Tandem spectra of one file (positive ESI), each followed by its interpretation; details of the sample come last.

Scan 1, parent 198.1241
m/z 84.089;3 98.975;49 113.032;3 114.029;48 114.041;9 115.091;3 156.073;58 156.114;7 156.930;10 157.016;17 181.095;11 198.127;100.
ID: Neutral losses: C2H2O to 156.114. Fragments with one fitting formula: 156.114 C7H14N3O+. Eluted at 0.1 min.

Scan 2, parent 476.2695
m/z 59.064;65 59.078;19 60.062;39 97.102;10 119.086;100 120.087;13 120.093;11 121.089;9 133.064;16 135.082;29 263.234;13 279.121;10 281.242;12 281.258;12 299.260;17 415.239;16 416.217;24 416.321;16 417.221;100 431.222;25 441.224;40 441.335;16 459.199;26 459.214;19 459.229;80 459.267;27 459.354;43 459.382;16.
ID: Fragments with one fitting formula: 119.086 C9H11+, 97.102 C7H13+. Eluted at 0.7 min.

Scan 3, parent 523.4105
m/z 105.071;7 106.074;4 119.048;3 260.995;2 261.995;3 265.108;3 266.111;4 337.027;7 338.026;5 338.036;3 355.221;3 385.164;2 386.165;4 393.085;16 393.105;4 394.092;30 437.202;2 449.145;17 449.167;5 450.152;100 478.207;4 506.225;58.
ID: Tentative composition C30H55N2O5+. Another ion of the same compound would help confirm this. Eluted at 1.0 min.

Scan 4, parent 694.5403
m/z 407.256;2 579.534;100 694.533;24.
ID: The ion is C37H77NO8P+. Eluted at 3.6 min.

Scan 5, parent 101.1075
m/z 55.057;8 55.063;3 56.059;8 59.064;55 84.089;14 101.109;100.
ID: Tentative composition C5H13N2+. Possibly formed in the source. Eluted at 4.3 min.

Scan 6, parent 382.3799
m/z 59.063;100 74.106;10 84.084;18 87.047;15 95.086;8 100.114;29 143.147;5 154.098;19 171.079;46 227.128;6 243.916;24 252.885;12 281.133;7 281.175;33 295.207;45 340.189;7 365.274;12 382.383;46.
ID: Fragments with one fitting formula: 154.098 C7H12N3O+, 95.086 C7H11+. Eluted at 4.4 min.

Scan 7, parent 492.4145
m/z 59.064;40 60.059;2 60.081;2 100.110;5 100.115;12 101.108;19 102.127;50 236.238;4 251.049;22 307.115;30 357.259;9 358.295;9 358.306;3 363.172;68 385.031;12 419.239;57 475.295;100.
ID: Fragments with one fitting formula: 102.127 C6H16N+, 101.108 C5H13N2+. Eluted at 5.1 min.

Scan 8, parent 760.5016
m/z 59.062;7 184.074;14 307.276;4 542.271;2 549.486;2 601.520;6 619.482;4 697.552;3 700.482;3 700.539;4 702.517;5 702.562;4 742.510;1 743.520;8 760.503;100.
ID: Neutral losses: C2H4O2 to 700.482, C2H8NO4P to 619.482. Eluted at 5.1 min.

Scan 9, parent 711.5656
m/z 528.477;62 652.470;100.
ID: Tentative composition C37H80N2O8P+. Another ion of the same compound would help confirm this. Eluted at 5.5 min.

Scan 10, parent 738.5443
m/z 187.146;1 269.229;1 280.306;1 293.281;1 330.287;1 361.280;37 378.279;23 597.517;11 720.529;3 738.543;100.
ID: Tentative composition C42H77NO7P+. The call may need more than this one scan. Eluted at 6.9 min.

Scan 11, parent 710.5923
m/z 337.265;6 337.284;5 413.327;17(C24H45O5+) 603.514;8 603.538;8(C39H71O4+) 609.396;6 669.239;3 675.517;10 675.555;100(C42H75O6+ loss of H2O + NH3) 710.594;70(C42H80NO7+ precursor).
ID: Tentative composition C42H80NO7+. Confidence 0.50. Eluted at 8.1 min.

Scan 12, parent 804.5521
m/z 184.073;52 185.077;12 186.073;3 413.272;5(C26H37O4+) 414.263;3 621.466;4 621.497;7 745.458;3 745.487;6 804.548;100(C44H80NNaO8P+ precursor).
ID: Tentative composition C44H80NNaO8P+. Class: Glycerophospholipids. Confidence 0.73. Eluted at 8.2 min.

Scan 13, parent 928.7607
m/z 184.072;3 489.355;3(C37H45+) 571.325;7 575.500;2 577.513;2 599.504;13(C39H67O4+) 611.461;2 613.486;22(C39H65O5+) 615.493;6 630.386;18 631.491;2 769.596;16(C48H81O7+) 779.608;2 779.636;2 793.638;1 809.550;4 838.693;2(C53H92NO6+ loss of C4H10O2) 841.707;3 851.547;1 868.619;7 869.534;2 869.576;2 875.690;3 875.726;7(C53H97NO8+•) 893.723;32(C57H97O7+ loss of H2O + NH3) 898.645;1 911.737;2(C57H99O8+ loss of NH3) 928.748;100.
ID: Tentative composition C57H102NO8+. The call may need more than this one scan. Confidence 0.63. Eluted at 8.2 min.

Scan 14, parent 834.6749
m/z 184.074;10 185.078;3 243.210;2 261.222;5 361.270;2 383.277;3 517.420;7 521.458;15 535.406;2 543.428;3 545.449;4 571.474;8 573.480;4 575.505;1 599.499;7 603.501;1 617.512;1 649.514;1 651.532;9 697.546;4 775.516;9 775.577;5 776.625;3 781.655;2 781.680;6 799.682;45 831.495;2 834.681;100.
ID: Tentative composition C48H93NNaO8+. Another ion of the same compound would help confirm this. Eluted at 8.5 min.

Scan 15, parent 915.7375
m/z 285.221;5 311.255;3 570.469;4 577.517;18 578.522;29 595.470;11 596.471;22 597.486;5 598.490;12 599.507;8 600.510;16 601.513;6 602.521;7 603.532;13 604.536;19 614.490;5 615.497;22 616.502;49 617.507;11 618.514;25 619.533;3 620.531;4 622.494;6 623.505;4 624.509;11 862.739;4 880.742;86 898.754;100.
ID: Tentative composition C58H100NaO6+. Another ion of the same compound would help confirm this. Eluted at 9.4 min.

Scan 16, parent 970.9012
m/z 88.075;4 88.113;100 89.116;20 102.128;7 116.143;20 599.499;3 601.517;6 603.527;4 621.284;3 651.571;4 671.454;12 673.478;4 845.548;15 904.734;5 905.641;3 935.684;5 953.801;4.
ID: Fragments with one fitting formula: 116.143 C7H18N+, 102.128 C6H16N+, 88.113 C5H14N+. Eluted at 10.2 min.

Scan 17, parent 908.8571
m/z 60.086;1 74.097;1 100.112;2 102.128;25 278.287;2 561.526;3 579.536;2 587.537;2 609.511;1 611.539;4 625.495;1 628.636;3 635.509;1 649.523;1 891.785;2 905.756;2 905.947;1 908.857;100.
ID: Fragments with one fitting formula: 102.128 C6H16N+, 100.112 C6H14N+. Eluted at 10.5 min.

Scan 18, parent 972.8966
m/z 88.113;12 100.112;3 601.504;1 603.527;1(C38H69NO4+•) 847.545;1 912.744;1 955.794;1 972.892;100(C62H118NO6+ precursor).
ID: Tentative composition C62H118NO6+. Class: Glycerolipids. Confidence 0.82. Eluted at 10.6 min.

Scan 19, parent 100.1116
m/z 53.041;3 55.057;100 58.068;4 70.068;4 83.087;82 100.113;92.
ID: The ion is C6H14N+. A better scan would help confirm this. Eluted at 11.1 min.

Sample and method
Run type: pooled QC
Method: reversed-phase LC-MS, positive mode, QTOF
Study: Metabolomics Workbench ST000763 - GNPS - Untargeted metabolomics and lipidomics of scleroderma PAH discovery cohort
